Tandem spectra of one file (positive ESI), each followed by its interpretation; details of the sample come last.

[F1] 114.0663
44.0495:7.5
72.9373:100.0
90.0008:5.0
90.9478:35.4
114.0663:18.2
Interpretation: Ion formula probably C4H8N3O+. Some main peaks are unassigned, so the spectrum may be mixed. The spectrum may be mixed. tR 194 s. Energy setting: 30.

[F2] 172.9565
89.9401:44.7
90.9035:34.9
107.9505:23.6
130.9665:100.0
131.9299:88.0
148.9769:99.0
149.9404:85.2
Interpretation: Likely inorganic or metal-containing ion. The spectrum may be mixed. tR 194 s. Energy setting: 30.

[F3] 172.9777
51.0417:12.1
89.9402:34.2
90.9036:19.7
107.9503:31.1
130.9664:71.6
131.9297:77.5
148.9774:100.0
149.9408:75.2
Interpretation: Likely inorganic or metal-containing ion. The spectrum may be mixed. tR 191 s. Energy setting: 30.

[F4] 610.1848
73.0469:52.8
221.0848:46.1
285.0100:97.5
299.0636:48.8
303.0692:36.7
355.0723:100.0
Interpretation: Likely siloxane background ion. tR 194 s. Energy setting: 30.

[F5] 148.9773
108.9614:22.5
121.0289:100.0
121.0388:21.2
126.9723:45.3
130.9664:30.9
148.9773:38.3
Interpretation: Reads as iron adduct ion (FeC3H6N2Na+). The spectrum may be mixed. tR 192 s. Energy setting: 30.

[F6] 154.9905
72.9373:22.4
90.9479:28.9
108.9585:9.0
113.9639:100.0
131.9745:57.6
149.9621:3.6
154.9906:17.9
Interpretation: Likely inorganic or metal-containing ion. tR 194 s. Energy setting: 30.

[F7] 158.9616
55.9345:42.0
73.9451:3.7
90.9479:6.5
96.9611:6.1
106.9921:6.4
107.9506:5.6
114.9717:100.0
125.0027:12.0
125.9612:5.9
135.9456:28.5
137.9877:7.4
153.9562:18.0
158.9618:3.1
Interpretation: Likely inorganic or metal-containing ion. tR 195 s. Energy setting: 30.

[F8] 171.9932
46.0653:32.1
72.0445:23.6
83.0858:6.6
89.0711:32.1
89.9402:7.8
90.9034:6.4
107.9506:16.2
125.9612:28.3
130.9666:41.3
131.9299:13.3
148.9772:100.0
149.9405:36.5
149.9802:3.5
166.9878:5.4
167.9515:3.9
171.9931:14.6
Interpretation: Likely inorganic or metal-containing ion. tR 193 s. Energy setting: 30.

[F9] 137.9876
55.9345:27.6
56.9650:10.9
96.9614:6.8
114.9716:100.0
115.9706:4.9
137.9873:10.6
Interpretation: Likely inorganic or metal-containing ion. tR 194 s. Energy setting: 30.

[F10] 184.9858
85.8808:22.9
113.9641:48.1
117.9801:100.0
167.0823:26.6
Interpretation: Likely inorganic or metal-containing ion. The spectrum may be mixed. tR 195 s. Energy setting: 30.

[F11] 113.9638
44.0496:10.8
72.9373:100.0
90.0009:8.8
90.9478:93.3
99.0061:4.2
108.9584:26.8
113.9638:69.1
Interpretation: Reads as iron adduct ion (FeC2H4NO+). tR 193 s. Energy setting: 30.

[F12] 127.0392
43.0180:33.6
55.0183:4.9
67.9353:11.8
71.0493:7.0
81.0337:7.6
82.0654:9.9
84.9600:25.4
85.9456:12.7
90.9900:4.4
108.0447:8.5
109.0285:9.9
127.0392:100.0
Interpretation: Precursor loses H2O to 109.0285, CH2O2 to 81.0337. Composition C6H7O3+; not identified further. tR 195 s. Energy setting: 30.

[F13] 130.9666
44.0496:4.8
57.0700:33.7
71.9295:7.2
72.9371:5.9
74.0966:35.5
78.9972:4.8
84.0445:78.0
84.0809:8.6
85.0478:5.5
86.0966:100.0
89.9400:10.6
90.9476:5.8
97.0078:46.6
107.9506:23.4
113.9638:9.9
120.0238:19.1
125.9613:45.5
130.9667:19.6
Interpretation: No annotation. tR 192 s. Energy setting: 30.

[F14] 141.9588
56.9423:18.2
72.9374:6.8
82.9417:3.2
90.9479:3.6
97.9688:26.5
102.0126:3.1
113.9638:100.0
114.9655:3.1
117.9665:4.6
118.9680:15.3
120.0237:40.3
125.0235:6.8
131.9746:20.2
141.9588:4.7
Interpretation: Likely inorganic or metal-containing ion. tR 193 s. Energy setting: 30.

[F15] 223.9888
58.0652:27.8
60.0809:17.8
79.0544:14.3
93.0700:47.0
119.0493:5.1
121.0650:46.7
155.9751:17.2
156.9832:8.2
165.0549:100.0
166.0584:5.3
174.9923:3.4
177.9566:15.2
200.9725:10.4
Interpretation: Unknown. The spectrum may be mixed. tR 193 s. Energy setting: 30.

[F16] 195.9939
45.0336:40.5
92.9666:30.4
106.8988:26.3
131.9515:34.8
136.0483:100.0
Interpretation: Likely inorganic or metal-containing ion. A better scan would help confirm this. tR 192 s. Energy setting: 30.

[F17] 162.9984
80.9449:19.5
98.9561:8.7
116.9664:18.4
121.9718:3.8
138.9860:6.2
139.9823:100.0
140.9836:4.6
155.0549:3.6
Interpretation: Likely inorganic or metal-containing ion. tR 194 s. Energy setting: 30.

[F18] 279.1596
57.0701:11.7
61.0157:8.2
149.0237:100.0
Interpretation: Peaks explained: 149.0237 C8H5O3+, 57.0701 C4H9+. [M+H]+ of C16H22O4; a weak lead is Dibutyl phthalate, CCCCOC(=O)c1ccccc1C(=O)OCCCC or something close to it. tR 192 s. Energy setting: 30.
Chance of each structure for C16H22O4 [M+H]+: Dibutyl phthalate, CCCCOC(=O)c1ccccc1C(=O)OCCCC, p=43%; Diisobutyl phthalate, CC(C)COC(=O)c1ccccc1C(=O)OCC(C)C, p=9%; Octyl hydrogen phthalate, CCCCCCCCOC(=O)c1ccccc1C(=O)O, p=6%; other, p=42%

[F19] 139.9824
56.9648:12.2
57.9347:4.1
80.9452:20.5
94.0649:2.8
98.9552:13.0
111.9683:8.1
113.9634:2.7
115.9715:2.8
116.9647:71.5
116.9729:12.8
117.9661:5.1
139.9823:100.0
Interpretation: Likely inorganic or metal-containing ion. tR 192 s. Energy setting: 30.

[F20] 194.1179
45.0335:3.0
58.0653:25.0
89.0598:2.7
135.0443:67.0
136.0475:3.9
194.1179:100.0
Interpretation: Precursor loses C3H9N to 135.0443. Fragment formulas: 135.0443 C8H7O2+, 58.0653 C3H8N+, 45.0335 C2H5O+. [M]+ of C11H16NO2; best candidate, uncertain: (4-carboxyphenyl)methyl-trimethylazanium, C[N+](C)(C)Cc1ccc(C(=O)O)cc1. tR 192 s. Energy setting: 30.
Chance of each structure for C11H16NO2 [M]+: (4-carboxyphenyl)methyl-trimethylazanium, C[N+](C)(C)Cc1ccc(C(=O)O)cc1, p=56%; (3-carboxyphenyl)methyl-trimethylazanium, C[N+](C)(C)Cc1cccc(C(=O)O)c1, p=6%; other, p=38%

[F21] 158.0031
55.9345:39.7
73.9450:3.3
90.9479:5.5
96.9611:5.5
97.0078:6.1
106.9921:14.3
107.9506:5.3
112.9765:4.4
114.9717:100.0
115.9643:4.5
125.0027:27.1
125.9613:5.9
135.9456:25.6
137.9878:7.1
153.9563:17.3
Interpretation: Likely inorganic or metal-containing ion. tR 195 s. Energy setting: 30.

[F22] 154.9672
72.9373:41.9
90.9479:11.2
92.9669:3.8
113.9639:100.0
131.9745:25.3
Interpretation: Likely inorganic or metal-containing ion. The spectrum may be mixed. tR 192 s. Energy setting: 30.

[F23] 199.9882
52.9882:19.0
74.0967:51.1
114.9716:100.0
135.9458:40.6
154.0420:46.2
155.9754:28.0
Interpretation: Likely metal adduct ion. tR 194 s. Energy setting: 30.

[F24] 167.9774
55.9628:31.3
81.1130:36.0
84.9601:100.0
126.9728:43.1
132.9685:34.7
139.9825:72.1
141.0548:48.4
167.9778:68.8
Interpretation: Likely inorganic or metal-containing ion. tR 194 s. Energy setting: 30.

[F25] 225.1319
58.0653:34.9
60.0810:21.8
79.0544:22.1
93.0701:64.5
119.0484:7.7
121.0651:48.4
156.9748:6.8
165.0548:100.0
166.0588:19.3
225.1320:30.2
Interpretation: Composition C12H18NO3+; not identified further. The selected precursor is its M+1 isotope peak. tR 195 s. Energy setting: 30.

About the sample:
Acquired on: Thermo Orbitrap Exploris 120
Sample: group: psychrophile; strain: isolate B61; material: sterilized milk culture; treatment: psychrophilic isolate inoculated, 6.5 C for 10 days; method: positive ion mode; chromatography: Reversed phase; ACQUITY UPLC HSS T3 (150 x 2.1mm,1.8um)
Project: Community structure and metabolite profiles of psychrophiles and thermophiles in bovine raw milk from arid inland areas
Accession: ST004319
